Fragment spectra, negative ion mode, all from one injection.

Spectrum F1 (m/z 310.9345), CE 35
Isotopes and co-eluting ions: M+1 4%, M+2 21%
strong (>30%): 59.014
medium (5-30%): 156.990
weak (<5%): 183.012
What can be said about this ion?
Likely salt cluster ion: C4H10O9PK2-. RT 7.0 min.

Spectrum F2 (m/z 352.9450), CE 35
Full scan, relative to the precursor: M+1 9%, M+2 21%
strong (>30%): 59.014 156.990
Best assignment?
Likely salt cluster ion: C6H12O10PK2-. RT 7.0 min.

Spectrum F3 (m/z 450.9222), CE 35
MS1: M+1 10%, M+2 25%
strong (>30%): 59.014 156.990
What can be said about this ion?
Likely inorganic or metal-containing ion. This scan alone may not settle the call. RT 7.0 min.

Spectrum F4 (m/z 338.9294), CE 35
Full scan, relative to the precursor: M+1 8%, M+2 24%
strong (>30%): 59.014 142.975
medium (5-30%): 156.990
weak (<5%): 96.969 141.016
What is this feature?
Likely salt cluster ion: C5H10O10PK2-. RT 7.0 min.

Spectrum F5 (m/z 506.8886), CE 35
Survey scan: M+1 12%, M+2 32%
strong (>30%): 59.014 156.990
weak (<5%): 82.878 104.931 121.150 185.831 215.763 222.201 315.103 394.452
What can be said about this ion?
Likely salt cluster ion: C4H6O13F6P2Na3-. RT 7.0 min.

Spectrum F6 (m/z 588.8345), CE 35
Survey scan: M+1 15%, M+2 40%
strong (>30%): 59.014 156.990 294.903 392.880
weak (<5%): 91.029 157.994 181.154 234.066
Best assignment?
Likely salt cluster ion: C8H7O14ClF3Na4K2-. RT 7.0 min.

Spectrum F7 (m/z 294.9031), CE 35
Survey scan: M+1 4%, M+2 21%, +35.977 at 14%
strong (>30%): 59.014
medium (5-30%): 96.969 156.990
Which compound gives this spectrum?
Likely salt cluster ion: C4H6O8ClK2-. RT 7.1 min.

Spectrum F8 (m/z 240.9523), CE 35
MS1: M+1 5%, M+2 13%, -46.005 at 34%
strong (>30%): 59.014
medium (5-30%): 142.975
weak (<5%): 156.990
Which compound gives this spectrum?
Likely salt cluster ion: C5H7O6K2-. RT 7.1 min.

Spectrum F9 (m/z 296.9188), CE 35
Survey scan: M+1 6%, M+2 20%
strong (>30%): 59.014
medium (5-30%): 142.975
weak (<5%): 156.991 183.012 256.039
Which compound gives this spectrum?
Likely salt cluster ion: C3H8O9PK2-. RT 7.1 min.

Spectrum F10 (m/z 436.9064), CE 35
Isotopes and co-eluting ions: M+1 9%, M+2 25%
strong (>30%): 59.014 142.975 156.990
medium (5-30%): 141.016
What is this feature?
Likely salt cluster ion: C5H7O14PNa5-. RT 7.1 min.

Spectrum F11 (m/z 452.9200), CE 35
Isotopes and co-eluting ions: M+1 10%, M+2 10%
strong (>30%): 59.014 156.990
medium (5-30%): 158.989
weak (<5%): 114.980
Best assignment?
Formula candidates: C9H10O15PS2-, score 0.40. RT 7.1 min.

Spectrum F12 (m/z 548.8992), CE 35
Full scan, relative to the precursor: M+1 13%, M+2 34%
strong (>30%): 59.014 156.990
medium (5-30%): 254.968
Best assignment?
Likely salt cluster ion: C6H8O14F6P2Na3-. RT 7.1 min.

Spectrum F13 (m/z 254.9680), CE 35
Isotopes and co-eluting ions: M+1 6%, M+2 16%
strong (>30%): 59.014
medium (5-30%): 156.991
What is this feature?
Likely salt cluster ion: C6H9O6K2-. RT 7.1 min.

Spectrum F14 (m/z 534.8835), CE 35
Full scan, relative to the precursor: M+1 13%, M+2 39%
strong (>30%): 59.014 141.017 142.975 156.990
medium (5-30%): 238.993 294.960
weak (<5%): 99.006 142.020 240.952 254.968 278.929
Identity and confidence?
Likely salt cluster ion: C5H6O14F6P2Na3-. RT 7.1 min.

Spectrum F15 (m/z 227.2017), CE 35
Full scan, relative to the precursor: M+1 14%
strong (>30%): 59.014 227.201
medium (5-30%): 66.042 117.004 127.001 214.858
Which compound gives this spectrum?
C14H27O2-; most likely C14H28O2 as [M-H]-. No structure assigned. RT 7.1 min.
Peaks: 227.201 C14H27O2- precursor; 59.014 C2H3O2-
Possible structures for C14H28O2 [M-H]- (probability): Dodecyl acetate, CCCCCCCCCCCCOC(C)=O 25%; not listed 75%

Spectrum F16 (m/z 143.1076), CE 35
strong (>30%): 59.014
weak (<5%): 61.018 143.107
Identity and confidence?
C8H15O2-; most likely C8H16O2 as [M-H]-. No structure assigned. The spectrum may be mixed. RT 7.1 min.
Peaks: 143.107 C8H15O2- precursor; 59.014 C2H3O2- (C6H12 lost)
Possible structures for C8H16O2 [M-H]- (probability): octanoate, CCCCCCCC(=O)O 27%; Hexyl acetate, CCCCCCOC(C)=O 6%; not listed 67%

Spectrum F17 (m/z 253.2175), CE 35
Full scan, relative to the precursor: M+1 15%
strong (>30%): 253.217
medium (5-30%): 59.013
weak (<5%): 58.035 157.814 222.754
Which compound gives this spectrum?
Ion formula probably C16H29O2-. RT 7.1 min.

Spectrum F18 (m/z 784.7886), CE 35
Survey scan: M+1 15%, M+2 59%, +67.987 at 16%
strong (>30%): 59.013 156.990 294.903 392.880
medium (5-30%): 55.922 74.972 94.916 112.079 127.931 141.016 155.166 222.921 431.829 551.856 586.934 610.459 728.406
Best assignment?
Likely salt cluster ion: C9H13O24S2Na6K2-. This scan alone may not settle the call. RT 7.1 min.

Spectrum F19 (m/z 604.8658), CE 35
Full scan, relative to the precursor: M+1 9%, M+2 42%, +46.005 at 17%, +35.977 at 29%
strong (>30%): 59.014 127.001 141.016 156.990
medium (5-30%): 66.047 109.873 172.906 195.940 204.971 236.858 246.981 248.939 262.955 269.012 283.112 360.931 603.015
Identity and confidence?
Likely salt cluster ion: C6H13O19P2Na5K-. This scan alone may not settle the call. RT 7.1 min.

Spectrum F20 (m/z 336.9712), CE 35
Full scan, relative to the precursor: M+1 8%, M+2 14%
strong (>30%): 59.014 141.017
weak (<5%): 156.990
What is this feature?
Likely salt cluster ion: C8H12O8NaK2-. RT 7.1 min.

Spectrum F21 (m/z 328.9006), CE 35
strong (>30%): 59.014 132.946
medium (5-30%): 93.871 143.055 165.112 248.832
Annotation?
Likely salt cluster ion: C4H9O8ClPK2-. This scan alone may not settle the call. RT 7.1 min.

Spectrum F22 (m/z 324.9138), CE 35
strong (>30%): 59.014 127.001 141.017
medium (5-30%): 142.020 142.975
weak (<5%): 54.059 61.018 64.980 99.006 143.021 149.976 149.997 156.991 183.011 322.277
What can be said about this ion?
Likely salt cluster ion: C4H8O10PK2-. The spectrum may be mixed. RT 7.1 min.

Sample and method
Sample origin: Vibrio cholerae
MS platform: Thermo Fusion Orbitrap
Strain: N16961 background
Method: hilic neg
Material: bacterial cells
Sample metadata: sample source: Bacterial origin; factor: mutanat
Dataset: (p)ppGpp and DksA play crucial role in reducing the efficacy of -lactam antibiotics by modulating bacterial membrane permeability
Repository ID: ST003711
